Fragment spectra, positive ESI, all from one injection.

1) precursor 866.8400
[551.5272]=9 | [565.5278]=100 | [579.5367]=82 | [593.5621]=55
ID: Tentative composition C55H110NO5+. What was isolated is the M+2 isotope of that ion. Observed at 72.5 min.

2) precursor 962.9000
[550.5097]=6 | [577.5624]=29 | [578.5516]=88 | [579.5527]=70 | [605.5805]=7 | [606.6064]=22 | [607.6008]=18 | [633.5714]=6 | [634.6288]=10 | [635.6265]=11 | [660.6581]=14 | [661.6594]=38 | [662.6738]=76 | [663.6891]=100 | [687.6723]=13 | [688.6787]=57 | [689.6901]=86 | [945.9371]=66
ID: Tentative composition C61H120NO6+. A better scan would help confirm this. Observed at 72.5 min.

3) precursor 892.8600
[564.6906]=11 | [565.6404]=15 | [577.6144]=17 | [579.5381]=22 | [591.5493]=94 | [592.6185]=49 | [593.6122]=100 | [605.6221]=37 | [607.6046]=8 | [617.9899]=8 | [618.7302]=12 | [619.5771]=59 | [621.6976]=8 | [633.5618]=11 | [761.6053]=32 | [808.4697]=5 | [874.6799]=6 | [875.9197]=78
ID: Tentative composition C57H114NO5+. A better scan would help confirm this. Observed at 72.2 min.

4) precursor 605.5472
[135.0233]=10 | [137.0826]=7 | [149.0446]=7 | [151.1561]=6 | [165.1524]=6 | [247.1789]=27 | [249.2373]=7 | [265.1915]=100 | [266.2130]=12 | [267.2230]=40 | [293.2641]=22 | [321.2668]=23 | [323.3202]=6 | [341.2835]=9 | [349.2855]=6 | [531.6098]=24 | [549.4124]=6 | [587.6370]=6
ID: The ion is C39H73O4+. A better scan would help confirm this. Observed at 72.3 min.

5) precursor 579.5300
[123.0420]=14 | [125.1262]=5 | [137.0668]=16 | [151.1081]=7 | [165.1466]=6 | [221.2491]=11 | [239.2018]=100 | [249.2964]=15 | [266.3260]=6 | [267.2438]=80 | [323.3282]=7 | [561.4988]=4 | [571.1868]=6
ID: The ion is C37H71O4+. A better scan would help confirm this. Observed at 73.3 min.

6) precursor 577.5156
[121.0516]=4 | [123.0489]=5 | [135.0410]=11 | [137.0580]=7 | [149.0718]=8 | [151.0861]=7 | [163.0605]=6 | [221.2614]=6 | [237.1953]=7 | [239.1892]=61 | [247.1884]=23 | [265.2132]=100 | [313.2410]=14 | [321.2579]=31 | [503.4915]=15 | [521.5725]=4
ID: Tentative composition C37H69O4+. A better scan would help confirm this. Observed at 73.0 min.

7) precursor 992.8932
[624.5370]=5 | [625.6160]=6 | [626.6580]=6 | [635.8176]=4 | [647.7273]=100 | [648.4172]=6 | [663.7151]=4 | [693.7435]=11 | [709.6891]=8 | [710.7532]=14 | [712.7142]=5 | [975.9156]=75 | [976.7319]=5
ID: Tentative composition C65H118NO5+. Observed at 72.8 min.
Fragment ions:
- 626.6580 C44H84N+
- 693.7435 C47H97O2+
- 710.7532 C50H96N+
- 712.7142 C45H94NO4+

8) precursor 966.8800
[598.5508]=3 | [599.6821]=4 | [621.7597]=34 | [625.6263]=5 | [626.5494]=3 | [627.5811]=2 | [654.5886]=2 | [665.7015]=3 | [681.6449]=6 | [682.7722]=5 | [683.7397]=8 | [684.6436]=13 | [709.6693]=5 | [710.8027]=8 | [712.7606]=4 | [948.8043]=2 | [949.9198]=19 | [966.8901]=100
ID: Tentative composition C61H117NNaO5+. This ion alone may not settle the call. Observed at 73.0 min.

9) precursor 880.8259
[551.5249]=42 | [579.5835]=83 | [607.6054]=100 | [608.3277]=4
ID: Tentative composition C55H110NO6+. A better scan would help confirm this. Observed at 72.8 min.

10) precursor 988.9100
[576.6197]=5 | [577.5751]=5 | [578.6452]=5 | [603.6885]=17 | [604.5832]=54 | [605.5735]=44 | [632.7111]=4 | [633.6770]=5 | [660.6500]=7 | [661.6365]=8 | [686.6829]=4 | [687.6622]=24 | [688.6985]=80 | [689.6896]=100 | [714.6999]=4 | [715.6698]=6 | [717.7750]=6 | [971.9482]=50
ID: Tentative composition C63H120NO6+. What was isolated is the M+2 isotope of that ion. Observed at 72.4 min.

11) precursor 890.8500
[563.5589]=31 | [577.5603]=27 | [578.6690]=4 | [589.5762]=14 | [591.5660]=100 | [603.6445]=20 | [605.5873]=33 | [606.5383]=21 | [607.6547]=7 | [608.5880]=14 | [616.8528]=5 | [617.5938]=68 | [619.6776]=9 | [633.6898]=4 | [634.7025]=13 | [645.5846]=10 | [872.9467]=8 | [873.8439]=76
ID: Tentative composition C57H112NO5+. Observed at 72.0 min.
Fragment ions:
- 591.5660 C39H75O3+
- 633.6898 C44H89O+

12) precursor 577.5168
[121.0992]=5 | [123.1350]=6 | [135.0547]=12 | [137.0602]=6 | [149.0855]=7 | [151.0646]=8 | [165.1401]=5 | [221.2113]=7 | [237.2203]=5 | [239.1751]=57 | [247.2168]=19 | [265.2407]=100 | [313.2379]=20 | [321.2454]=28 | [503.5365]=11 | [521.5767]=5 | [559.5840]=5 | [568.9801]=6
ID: The ion is C37H69O4+. A better scan would help confirm this. Observed at 71.9 min.

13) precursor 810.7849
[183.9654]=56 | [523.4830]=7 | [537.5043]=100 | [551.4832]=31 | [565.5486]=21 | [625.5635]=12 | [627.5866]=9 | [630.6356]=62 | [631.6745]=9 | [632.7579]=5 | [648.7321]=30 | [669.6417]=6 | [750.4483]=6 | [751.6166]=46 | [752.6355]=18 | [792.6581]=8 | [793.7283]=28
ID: Tentative composition C51H104NO5+. Much of the strong signal is not assigned to this ion. Observed at 71.8 min.

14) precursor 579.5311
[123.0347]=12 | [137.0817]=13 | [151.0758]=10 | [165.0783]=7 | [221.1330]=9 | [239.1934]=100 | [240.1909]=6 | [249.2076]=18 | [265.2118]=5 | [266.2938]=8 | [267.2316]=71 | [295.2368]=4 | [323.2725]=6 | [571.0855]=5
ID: The ion is C37H71O4+. A better scan would help confirm this. Observed at 71.7 min.

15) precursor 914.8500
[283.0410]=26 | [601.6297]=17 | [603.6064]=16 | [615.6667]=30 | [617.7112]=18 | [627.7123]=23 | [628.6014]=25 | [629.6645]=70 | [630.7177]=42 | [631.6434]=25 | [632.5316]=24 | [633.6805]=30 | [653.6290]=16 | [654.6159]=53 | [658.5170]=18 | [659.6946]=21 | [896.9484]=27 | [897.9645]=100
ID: Tentative composition C59H112NO5+. This ion alone may not settle the call. Observed at 72.2 min.

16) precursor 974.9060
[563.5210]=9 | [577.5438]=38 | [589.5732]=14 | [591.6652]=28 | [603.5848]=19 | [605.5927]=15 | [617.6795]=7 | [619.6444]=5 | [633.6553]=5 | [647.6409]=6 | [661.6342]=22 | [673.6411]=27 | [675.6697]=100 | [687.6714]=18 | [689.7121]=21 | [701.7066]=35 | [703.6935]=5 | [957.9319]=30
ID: Tentative composition C62H120NO6+. Observed at 73.2 min.

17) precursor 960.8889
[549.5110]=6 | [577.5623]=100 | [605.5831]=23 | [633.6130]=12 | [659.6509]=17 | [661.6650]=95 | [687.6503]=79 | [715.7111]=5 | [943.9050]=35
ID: The ion is C61H118NO6+. A better scan would help confirm this. Observed at 72.4 min.

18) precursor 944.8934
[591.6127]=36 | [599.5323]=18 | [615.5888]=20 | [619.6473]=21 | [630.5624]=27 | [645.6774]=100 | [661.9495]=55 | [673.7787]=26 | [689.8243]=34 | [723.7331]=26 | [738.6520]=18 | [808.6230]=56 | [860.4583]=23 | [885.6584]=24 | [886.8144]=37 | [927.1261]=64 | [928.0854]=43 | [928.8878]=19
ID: Tentative composition C61H118NO5+. Observed at 73.1 min.

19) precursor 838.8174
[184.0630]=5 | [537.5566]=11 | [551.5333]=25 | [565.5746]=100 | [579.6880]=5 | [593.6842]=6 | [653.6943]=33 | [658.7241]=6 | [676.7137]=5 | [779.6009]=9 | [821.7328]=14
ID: Tentative composition C53H108NO5+. Observed at 73.3 min.
Fragment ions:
- 537.5566 C36H73O2+

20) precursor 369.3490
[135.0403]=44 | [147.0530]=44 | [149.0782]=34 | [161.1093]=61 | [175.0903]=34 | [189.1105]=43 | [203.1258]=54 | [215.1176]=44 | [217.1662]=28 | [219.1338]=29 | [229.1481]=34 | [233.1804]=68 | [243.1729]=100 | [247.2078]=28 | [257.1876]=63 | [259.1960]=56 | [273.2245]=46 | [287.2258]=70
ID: The ion is C27H45+. A better scan would help confirm this. Much of the strong signal is not assigned to this ion. Observed at 72.1 min.

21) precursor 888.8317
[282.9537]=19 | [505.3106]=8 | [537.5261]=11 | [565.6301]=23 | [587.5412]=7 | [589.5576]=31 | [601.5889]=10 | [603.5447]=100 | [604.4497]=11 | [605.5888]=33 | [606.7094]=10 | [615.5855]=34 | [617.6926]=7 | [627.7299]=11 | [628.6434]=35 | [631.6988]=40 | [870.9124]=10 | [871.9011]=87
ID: Tentative composition C57H110NO5+. A better scan would help confirm this. Observed at 71.8 min.

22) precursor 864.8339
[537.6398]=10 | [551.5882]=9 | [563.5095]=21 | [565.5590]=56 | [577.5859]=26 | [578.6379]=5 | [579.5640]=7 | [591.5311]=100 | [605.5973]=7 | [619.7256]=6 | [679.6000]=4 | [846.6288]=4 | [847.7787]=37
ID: Tentative composition C55H110NO5+. Much of the strong signal is not assigned to this ion. Observed at 72.4 min.

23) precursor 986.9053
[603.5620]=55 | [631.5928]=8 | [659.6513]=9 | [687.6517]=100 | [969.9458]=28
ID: The ion is C63H120NO6+. Likely class: Glycerolipids. A better scan would help confirm this. Observed at 72.3 min.
Fragment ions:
- 687.6517 C45H85NO3+•

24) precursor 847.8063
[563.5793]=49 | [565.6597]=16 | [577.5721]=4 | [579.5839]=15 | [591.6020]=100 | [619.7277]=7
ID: Tentative composition C55H107O5+. Observed at 72.6 min.
Fragment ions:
- 591.6020 C40H79O2+

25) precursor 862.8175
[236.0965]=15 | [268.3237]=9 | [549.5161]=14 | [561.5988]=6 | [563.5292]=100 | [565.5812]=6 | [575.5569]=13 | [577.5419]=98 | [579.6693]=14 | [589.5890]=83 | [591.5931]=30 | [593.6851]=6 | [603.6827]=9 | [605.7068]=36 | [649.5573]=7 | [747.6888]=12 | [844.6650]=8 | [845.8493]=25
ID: Tentative composition C55H108NO5+. Observed at 72.2 min.

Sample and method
Sample origin: Homo sapiens
Mass spectrometer: LTQ Orbitrap Velos
Study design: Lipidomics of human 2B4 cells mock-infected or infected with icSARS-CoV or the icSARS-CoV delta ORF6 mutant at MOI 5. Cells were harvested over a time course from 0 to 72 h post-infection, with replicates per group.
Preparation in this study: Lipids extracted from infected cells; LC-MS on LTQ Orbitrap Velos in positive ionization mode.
Treatment: icSARS-CoV infection
Method: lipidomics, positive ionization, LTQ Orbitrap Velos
Material: cells
Dose: MOI 5
Time: 48 h post-infection
Strain: 2B4
Dataset: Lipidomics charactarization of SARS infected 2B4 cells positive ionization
Tags: proteomics
MassIVE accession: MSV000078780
